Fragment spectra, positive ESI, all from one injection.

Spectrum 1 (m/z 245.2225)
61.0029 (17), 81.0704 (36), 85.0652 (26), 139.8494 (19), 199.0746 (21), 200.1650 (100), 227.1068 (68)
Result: Best ion formula, uncertain: C13H29N2O2+. Elutes at 745 s. Collision energy 30.
Assigned peaks: 81.0704: C6H9+ loss of C7H20N2O2 | 85.0652: C5H9O+ loss of C8H20N2O | 200.1650: C11H22NO2+ loss of C2H7N

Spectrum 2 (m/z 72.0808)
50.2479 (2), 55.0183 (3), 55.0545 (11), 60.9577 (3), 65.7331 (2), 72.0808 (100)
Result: Composition C4H10N+; not identified further. Possibly formed in the source. Elutes at 746 s. Collision energy 30.
Assigned peaks: 55.0545: C4H7+ loss of NH3 | 72.0808: precursor

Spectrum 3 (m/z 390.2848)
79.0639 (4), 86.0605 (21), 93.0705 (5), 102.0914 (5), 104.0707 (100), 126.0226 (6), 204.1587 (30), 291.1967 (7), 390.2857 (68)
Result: Best ion formula, uncertain: C20H40NO6+. This ion alone may not settle the call. Elutes at 746 s. Collision energy 30.
Assigned peaks: 86.0605: C4H8NO+ | 93.0705: C7H9+ | 102.0914: C5H12NO+ | 104.0707: C4H10NO2+ | 204.1587: C10H22NO3+ loss of C10H18O3 | 291.1967: C18H27O3+ loss of C2H13NO3 | 390.2857: precursor

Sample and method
Mass spectrometer: Thermo Q Exactive Orbitrap
Study design: Mouse intestinal contents were profiled by untargeted metabolomics to see how enterotoxigenic Bacteroides fragilis and its toxin BFT change the gut metabolome.
This injection: run type: pooled QC; material: Feces; chromatography: Reversed phase; Thermo Hypersil GOLD aQ (100 x 2.1mm,1.9um)
Title: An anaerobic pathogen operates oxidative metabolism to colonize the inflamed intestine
